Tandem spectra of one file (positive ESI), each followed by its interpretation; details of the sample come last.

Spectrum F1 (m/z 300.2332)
very strong (60-100%): [300.234 [C20H30NO+ (precursor)] 159.115 131.084 [C10H11+] 173.134]
strong (25-60%): [147.116 [C11H15+] 199.147 [C15H19+] 220.170 [C14H22NO+ loss of C6H8] 143.085 [C11H11+] 164.106 [C10H14NO+] 133.103 240.232 107.087]
medium (5-25%): [255.210 [C19H27+ loss of CH3NO] 95.085 [C7H11+] 123.118 [C9H15+] 109.101 [C8H13+] 117.071 [C9H9+] 213.164 [C16H21+ loss of C4H9NO] 193.122 145.098 105.069 [C8H9+] 185.131 [C14H17+] 282.277 183.117 [C14H15+] 136.116 160.117 225.165 [C17H21+ loss of C3H9NO] 187.053 218.124 223.151 192.175 [C13H22N+] 200.155 219.137 226.219 123.080 [C8H11O+] 240.159]
Interpretation: Best ion formula, uncertain: C20H30NO+. Confidence 0.81. Eluted at 363 s.

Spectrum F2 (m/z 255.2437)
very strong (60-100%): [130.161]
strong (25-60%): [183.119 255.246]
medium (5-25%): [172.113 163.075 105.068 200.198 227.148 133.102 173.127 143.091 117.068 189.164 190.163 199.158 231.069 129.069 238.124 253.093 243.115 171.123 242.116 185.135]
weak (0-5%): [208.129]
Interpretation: Composition C15H31N2O+; not identified further. This scan alone may not settle the call. Much of the strong signal is not assigned to this ion. Eluted at 365 s.

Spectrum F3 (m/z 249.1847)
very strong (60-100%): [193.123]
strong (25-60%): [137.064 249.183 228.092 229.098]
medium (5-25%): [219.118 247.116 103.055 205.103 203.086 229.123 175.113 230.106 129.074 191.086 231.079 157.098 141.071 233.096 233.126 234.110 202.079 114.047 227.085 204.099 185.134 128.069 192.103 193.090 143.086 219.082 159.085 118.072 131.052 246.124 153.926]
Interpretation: Best ion formula, uncertain: C16H25O2+. Much of the strong signal is not assigned to this ion. Eluted at 366 s.

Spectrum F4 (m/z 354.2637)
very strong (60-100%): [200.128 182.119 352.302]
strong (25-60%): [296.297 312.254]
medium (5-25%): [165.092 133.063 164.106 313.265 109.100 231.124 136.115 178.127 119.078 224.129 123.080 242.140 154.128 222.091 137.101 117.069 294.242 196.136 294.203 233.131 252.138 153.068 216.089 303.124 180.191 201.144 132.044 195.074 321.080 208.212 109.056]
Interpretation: Likely formula C20H35NO4 ([M+H]+, ion C20H36NO4+). Eluted at 369 s.

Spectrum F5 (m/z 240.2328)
very strong (60-100%): [158.154 [C9H20NO+ loss of C6H10]]
strong (25-60%): [119.085 [C9H11+]]
medium (5-25%): [102.091 [C5H12NO+] 240.232 [C15H30NO+ (precursor)] 159.161]
weak (0-5%): [104.062 157.105 107.088 105.074 208.093 99.975 154.075 178.127 180.085 127.054 155.059 181.091 198.104 228.086 176.107 167.016 221.104 216.094 147.111 103.056]
Interpretation: Likely formula C15H29NO ([M+H]+, ion C15H30NO+). Confidence 0.83. Eluted at 370 s.

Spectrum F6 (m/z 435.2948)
very strong (60-100%): [155.071 [C8H11O3+]]
strong (25-60%): [167.994]
medium (5-25%): [157.085 [C8H13O3+] 111.045 [C6H7O2+] 169.991 117.070 [C9H9+] 156.072 169.001 107.068 101.096 [C6H13O+] 302.226 416.317 217.110 135.116 [C10H15+] 127.076 [C7H11O2+] 170.992 139.084 261.130 173.083 100.114 145.118 220.120 137.098 150.131 118.086 329.249 218.103 107.086 [C8H11+] 353.197 247.115 [C11H19O6+] 273.221 [C19H29O+] 229.101 233.187 129.071 [C10H9+] 245.226 228.073]
Interpretation: [M+H]+ of C22H42O8; a weak lead is Bis[2-(2-butoxyethoxy)ethyl] hexandioate, CCCCOCCOCCOC(=O)CCCCC(=O)OCCOCCOCCCC or something close to it. Confidence 0.52. Eluted at 372 s.
Ranked candidates for C22H42O8 [M+H]+: CCCCCCCCCCCC(=O)OCC(O)C1OCC(OCCO)C1OCCO 30% | Bis[2-(2-butoxyethoxy)ethyl] hexandioate, CCCCOCCOCCOC(=O)CCCCC(=O)OCCOCCOCCCC 19% | bis[2-(4-ethoxybutoxy)ethyl] hexanedioate, CCOCCCCOCCOC(=O)CCCCC(=O)OCCOCCCCOCC 3% | bis[2-(2-butan-2-yloxyethoxy)ethyl] hexanedioate, CCC(C)OCCOCCOC(=O)CCCCC(=O)OCCOCCOC(C)CC 3% | not listed 45%

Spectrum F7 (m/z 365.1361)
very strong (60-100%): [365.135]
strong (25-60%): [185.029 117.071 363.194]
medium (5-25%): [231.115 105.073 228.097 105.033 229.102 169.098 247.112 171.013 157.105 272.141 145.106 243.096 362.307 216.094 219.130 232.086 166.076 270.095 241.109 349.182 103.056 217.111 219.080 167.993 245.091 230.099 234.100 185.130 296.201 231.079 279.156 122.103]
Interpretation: Best ion formula, uncertain: C20H22NaO5+. This ion alone may not settle the call. Eluted at 375 s.

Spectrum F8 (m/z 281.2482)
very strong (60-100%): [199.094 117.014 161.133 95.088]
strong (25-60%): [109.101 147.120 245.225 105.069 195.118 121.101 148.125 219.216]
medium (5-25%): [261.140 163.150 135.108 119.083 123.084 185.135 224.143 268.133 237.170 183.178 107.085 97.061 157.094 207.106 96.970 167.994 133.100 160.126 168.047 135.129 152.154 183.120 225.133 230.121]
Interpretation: Best ion formula, uncertain: C18H33O2+. Much of the strong signal is not assigned to this ion. Eluted at 382 s.

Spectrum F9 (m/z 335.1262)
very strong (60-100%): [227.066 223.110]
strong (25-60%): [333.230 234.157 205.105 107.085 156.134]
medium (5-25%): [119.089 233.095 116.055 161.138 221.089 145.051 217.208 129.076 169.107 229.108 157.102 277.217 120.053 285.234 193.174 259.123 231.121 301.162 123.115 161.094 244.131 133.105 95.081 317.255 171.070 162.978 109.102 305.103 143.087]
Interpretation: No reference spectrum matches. Formula: undetermined. Low-mass fragments fit 157.102 C12H13+, 143.087 C11H11+, 109.102 C8H13+, 107.085 C8H11+. Eluted at 385 s.

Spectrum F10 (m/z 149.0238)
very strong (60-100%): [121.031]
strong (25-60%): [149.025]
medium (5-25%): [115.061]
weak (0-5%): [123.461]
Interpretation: Best ion formula, uncertain: C8H5O3+. May be an in-source fragment. Eluted at 389 s.

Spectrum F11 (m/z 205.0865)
very strong (60-100%): [149.022 [C8H5O3+ loss of C4H8]]
strong (25-60%): [121.032]
medium (5-25%): [179.087 105.071 [C8H9+] 164.969 117.068 97.992 163.059 148.969]
weak (0-5%): [122.028 203.090]
Interpretation: Best ion formula, uncertain: C12H13O3+. Confidence 0.58. Eluted at 390 s.
Ranked candidates for C12H14O4 [M+H-H2O]+: Diethyl phthalate, CCOC(=O)c1ccccc1C(=O)OCC 29% | not listed 71%

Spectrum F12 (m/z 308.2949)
very strong (60-100%): [308.297 [C20H38NO+ (precursor)] 128.108 [C7H14NO+] 114.091 [C6H12NO+]]
strong (25-60%): [95.086 [C7H11+] 109.101 [C8H13+] 156.137 [C9H18NO+] 198.058 142.124 [C8H16NO+] 119.050 121.103 170.152 175.110 111.118 [C8H15+]]
medium (5-25%): [240.233 [C15H30NO+ loss of C5H8] 184.172 97.101 [C7H13+] 145.101 [C11H13+] 198.190 226.212 151.148 [C11H19+] 125.080 105.069 [C8H9+] 191.088 147.116 [C11H15+] 120.086 266.291 203.177 111.081 [C7H11O+] 107.082 173.135 306.285 163.148 [C12H19+] 212.197 149.092 137.132 [C10H17+] 100.074 [C5H10NO+]]
Interpretation: Tentatively the lipid FA 20:2 amide (C20H37NO, [M+H]+). Confidence 0.57. Eluted at 392 s.

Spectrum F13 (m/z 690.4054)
very strong (60-100%): [173.082 [C8H13O4+] 673.382 [C34H57O13+ loss of NH3]]
strong (25-60%): [155.070 [C8H11O3+] 255.161 211.134 [C12H19O3+] 401.216 [C20H33O8+] 217.109 674.385 445.247 111.043 [C6H7O2+]]
medium (5-25%): [129.054 [C6H9O3+] 446.251 402.219 229.144 [C12H21O4+] 629.360 675.386 573.292 [C28H45O12+] 273.171 [C14H25O5+] 174.083 339.179 [C18H27O6+] 317.195 [C16H29O6+] 345.154 [C16H25O8+] 403.215 [C16H35O11+] 147.067 549.489]
weak (0-5%): [348.288 [C22H38NO2+] 552.501 673.319 101.061 [C5H9O2+] 439.271 [C24H39O7+] 130.060 109.102 [C8H13+] 401.265 483.294 115.079 149.133]
Interpretation: Best ion formula, uncertain: C34H60NO13+. Likely class: Carboxylic acids and derivatives. Confidence 0.81. Eluted at 394 s.

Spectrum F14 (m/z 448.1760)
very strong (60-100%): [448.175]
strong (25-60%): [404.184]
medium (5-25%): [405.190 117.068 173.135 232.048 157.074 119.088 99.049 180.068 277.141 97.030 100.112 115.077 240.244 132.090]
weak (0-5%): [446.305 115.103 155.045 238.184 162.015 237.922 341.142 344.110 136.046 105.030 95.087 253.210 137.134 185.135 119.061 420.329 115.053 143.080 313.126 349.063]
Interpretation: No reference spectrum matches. Formula: undetermined. Precursor loses CO2 to 404.184. Low-mass fragments fit 100.112 C6H14N+, 97.030 C5H5O2+, 95.087 C7H11+. Eluted at 397 s.

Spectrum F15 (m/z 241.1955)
very strong (60-100%): [157.103]
strong (25-60%): [241.195 [C18H25+ (precursor)] 129.071 [C10H9+] 142.078]
medium (5-25%): [185.132 [C14H17+ loss of C4H8] 158.106 143.086 [C11H11+ loss of C7H14] 171.116 [C13H15+ loss of C5H10] 155.086 [C12H11+ loss of C6H14] 141.072 128.063 173.133 [C13H17+ loss of C5H8] 131.088 199.148 [C15H19+ loss of C3H6]]
weak (0-5%): [130.079 186.132 144.088 197.133 [C15H17+ loss of C3H8] 169.098 113.961 167.085 159.116 213.171 239.178 170.106 147.080 155.059 131.977 226.173 117.071 145.108 156.910 174.099 200.151 212.156 129.132]
Interpretation: Composition C18H25+; not identified further. Confidence 1.00. Eluted at 401 s.

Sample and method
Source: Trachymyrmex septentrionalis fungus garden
Instrument: maXis
Study design: Fungus garden extracts from Trachymyrmex septentrionalis ant colonies were profiled by LC-MS/MS to test an ion identity networking workflow. The design is observational across colonies, with methanol blanks and a standard mix.
This injection: method: reverse phase C18, ESI positive, maXis Q-TOF; material: fungus garden; extract: dichloromethane-methanol 2:1; latitude and longitude as deposited: 35.88 N, 78.76 W
Title: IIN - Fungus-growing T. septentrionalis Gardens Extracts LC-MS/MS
